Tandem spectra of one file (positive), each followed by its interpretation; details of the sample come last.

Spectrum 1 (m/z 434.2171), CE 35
133.065|26 145.065|10 199.112|53 [C14H15O+] 201.127|96 [C14H17O+] 258.185|1000 [C17H24NO+] 259.188|17 434.217|585 [C23H32NO7+ (precursor)]
Assignment: Tentatively dextrorphan O-glucuronide, CN1CCC23CCCCC2C1Cc1ccc(OC2OC(C(=O)O)C(O)C(O)C2O)cc13 or a related isomer (C23H31NO7, [M+H]+). (p = 0.68). Observed at 295 s.
Possible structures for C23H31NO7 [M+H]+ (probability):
  0.68 dextrorphan O-glucuronide, CN1CCC23CCCCC2C1Cc1ccc(OC2OC(C(=O)O)C(O)C(O)C2O)cc13
  0.03 C[N+]1(C2OC(C(=O)[O-])C(O)C(O)C2O)CCC23CCCCC2C1Cc1ccc(O)cc13 (in silico)
  0.29 something else

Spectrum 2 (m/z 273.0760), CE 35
56.965|56 84.960|24 113.985|17 116.985|37 124.007|112 131.996|29 141.980|15 142.018|223 159.990|17 160.028|40 168.033|103 182.049|300 184.027|27 184.065|145 186.044|41 187.002|17 189.017|23 199.001|32 200.060|122 202.075|76 209.060|395 [C14H9O2+] 217.012|34 227.033|95 227.070|1000 [C14H11O3+] 241.085|17 245.081|143 [C14H13O4+] 255.065|471 [C15H11O4+] 273.076|45 [C15H13O5+ (precursor)]
Assignment: C15H13O5+; most likely C15H12O5 as [M+H]+. No structure assigned. (p = 0.71) The spectrum may be mixed. Observed at 273 s.

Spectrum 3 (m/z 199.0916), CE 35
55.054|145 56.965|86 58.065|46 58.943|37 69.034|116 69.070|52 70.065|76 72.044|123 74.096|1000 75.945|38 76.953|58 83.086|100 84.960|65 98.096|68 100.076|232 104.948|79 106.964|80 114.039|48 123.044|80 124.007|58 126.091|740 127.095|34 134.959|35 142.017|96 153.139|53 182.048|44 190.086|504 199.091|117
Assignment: Small ions: 126.091 C7H12NO+, 100.076 C5H10NO+, 98.096 C6H12N+, 83.086 C6H11+, 74.096 C4H12N+, 72.044 C3H6NO+, 70.065 C4H8N+, 69.070 C5H9+, 69.034 C4H5O+, 55.054 C4H7+. The spectrum may be mixed. Observed at 273 s.

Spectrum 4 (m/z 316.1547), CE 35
60.081|119 [C3H10N+] 62.891|25 67.054|29 76.005|28 81.070|132 [C6H9+] 84.081|27 85.028|1000 [C4H5O2+] 91.054|26 95.049|32 109.065|121 [C7H9O+] 127.075|43 [C7H11O2+] 137.060|140 [C8H9O2+] 144.102|53 [C7H14NO2+] 155.070|235 [C8H11O3+] 173.081|26 175.075|27 179.098|27 231.055|28 239.091|80 241.109|42 256.132|31 298.144|114 [C18H20NO3+] 316.154|94 [C18H22NO4+ (precursor)]
Assignment: Tentatively the lipid CAR 11:7 (C18H21NO4, [M+H]+). (p = 0.54). Observed at 274 s.

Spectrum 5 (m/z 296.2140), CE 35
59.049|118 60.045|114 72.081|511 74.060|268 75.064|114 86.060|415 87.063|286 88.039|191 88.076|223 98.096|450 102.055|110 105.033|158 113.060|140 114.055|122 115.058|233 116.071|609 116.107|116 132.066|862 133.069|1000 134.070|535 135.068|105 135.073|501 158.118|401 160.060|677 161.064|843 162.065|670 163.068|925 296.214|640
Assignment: Small ions: 98.096 C6H12N+, 88.076 C4H10NO+, 88.039 C3H6NO2+, 86.060 C4H8NO+, 74.060 C3H8NO+, 72.081 C4H10N+, 60.045 C2H6NO+, 59.049 C3H7O+. The spectrum may be mixed. Observed at 311 s.

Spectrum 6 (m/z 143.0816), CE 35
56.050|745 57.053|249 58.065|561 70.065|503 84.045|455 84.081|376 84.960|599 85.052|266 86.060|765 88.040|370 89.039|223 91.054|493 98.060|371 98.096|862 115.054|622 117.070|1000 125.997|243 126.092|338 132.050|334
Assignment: Precursor loses CH3NO to 98.060. Small ions: 98.060 C5H8NO+, 91.054 C7H7+, 88.040 C3H6NO2+, 86.060 C4H8NO+, 84.081 C5H10N+, 84.045 C4H6NO+, 70.065 C4H8N+, 58.065 C3H8N+, 56.050 C3H6N+. Observed at 270 s.

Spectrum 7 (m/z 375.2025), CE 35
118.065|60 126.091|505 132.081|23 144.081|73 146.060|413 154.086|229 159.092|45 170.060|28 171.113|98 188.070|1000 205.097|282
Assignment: Candidate ion formulas, none certain: C19H27N4O4+, score 0.90. Top candidate: [M+H]+ of C19H26N4O4. Under C19H27N4O4+: fragment formulas: 205.097 C11H13N2O2+, 188.070 C11H10NO2+, 171.113 C8H15N2O2+, 159.092 C10H11N2+, 154.086 C8H12NO2+, 146.060 C9H8NO+, 144.081 C10H10N+, 126.091 C7H12NO+, 118.065 C8H8N+. Observed at 272 s.

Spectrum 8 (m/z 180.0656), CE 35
77.039|22 95.049|328 [C6H7O+] 105.034|1000 [C7H5O+]
Assignment: The ion is C9H10NO3+. Likely class: Benzene and substituted derivatives. (p = 1.00). Observed at 316 s.

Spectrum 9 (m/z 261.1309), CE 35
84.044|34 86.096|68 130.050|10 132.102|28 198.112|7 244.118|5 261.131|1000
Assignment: Small ions: 132.102 C6H14NO2+, 86.096 C5H12N+, 84.044 C4H6NO+. Observed at 281 s.

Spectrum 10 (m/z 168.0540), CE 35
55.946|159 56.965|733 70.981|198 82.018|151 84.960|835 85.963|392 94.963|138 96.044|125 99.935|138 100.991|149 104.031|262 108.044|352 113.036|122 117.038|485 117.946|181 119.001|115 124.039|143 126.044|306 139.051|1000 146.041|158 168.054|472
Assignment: Precursor loses C2H2O to 126.044. Small ions: 124.039 C6H6NO2+, 108.044 C6H6NO+, 96.044 C5H6NO+. Observed at 324 s.

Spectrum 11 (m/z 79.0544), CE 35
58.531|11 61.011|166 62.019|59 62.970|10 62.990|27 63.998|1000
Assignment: Best ion formula, uncertain: C6H7+. May be an in-source fragment. Much of the strong signal is not assigned to this ion. Observed at 283 s.

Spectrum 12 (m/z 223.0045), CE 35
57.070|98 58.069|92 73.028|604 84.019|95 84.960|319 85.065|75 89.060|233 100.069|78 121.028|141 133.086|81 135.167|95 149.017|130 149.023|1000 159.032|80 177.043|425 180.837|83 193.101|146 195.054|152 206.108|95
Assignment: No confident match or formula. Observed at 283 s.

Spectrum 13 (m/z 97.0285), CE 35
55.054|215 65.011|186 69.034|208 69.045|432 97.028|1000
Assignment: Best ion formula, uncertain: C5H5O2+. The call may need more than this one scan. The spectrum may be mixed. Observed at 277 s.

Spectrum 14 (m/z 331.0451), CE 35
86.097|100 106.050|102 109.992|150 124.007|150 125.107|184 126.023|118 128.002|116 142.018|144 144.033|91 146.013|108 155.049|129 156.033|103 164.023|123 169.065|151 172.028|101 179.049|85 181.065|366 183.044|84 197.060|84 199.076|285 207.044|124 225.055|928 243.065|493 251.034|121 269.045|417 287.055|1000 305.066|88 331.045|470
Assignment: Likely calcium adduct ion: CaC10H15N2O8+. (p = 0.71). Observed at 303 s.

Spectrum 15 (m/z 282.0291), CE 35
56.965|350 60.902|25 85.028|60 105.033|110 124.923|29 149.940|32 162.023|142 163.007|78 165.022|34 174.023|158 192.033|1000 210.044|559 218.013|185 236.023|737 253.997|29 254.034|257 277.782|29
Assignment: Likely calcium adduct ion: CaC10H12NO6+. (p = 0.67). Observed at 317 s.

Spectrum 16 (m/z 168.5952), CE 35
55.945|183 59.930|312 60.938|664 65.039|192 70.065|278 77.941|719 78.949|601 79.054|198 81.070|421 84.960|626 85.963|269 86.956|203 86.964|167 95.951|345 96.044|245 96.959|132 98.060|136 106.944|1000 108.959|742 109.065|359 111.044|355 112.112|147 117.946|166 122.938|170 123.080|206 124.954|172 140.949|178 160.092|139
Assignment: Not annotated. The spectrum may be mixed. Observed at 280 s.

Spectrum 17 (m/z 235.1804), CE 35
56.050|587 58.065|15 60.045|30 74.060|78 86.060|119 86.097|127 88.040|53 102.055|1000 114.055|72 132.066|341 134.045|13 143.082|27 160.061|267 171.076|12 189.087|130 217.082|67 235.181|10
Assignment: Best ion formula, uncertain: C14H23N2O+. The call may need more than this one scan. Much of the strong signal is not assigned to this ion. The spectrum may be mixed. Observed at 313 s.

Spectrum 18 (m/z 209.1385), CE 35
59.049|1000 [C3H7O+] 84.960|220 89.060|339 [C4H9O2+] 103.075|586 [C5H11O2+] 125.071|73 150.163|47
Assignment: [M+H]+ of C9H20O5, probably COCCOCCOCCOCCO. Likely class: Organooxygen compounds. (p = 0.81). Observed at 307 s.
Possible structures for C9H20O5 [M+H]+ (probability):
  0.81 COCCOCCOCCOCCO
  0.19 something else

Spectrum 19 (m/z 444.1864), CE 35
71.013|21 72.081|76 [C4H10N+] 73.029|27 74.060|29 85.028|54 [C4H5O2+] 98.096|68 [C6H12N+] 101.947|17 112.100|29 116.107|62 [C6H14NO+] 141.018|42 [C6H5O4+] 145.065|217 [C10H9O+] 165.054|61 [C9H9O3+] 191.070|274 [C11H11O3+] 220.928|16 221.001|15 225.264|16 226.107|77 [C11H16NO4+] 250.107|31 250.144|27 258.030|19 268.119|22 268.154|1000 [C14H22NO4+] 269.158|18 302.019|31 346.008|30 366.117|17 427.475|16 444.186|826 [C20H30NO10+ (precursor)]
Assignment: Tentatively CC(C)NCC(COc1ccc(CC(=O)O)cc1)OC1OC(C(=O)O)C(O)C(O)C1O or a related isomer (C20H29NO10, [M+H]+). Likely class: Organooxygen compounds. (p = 0.67). Observed at 318 s.
Possible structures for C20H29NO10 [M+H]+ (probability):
  0.67 CC(C)NCC(COc1ccc(CC(=O)O)cc1)OC1OC(C(=O)O)C(O)C(O)C1O
  0.03 CC(C)NCC(O)COc1ccc(CC(=O)OC2OC(C(=O)O)C(O)C(O)C2O)cc1 (in silico)
  0.30 something else

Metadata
Mass spectrometer: Thermo Orbitrap ID-X tribrid
Run type: pooled QC
This injection: material: Blood (plasma); chromatography: Reversed phase; Thermo Accucore C18 (100 2.1mm, 2.6um)
Study: Metabolomics of COVID patients
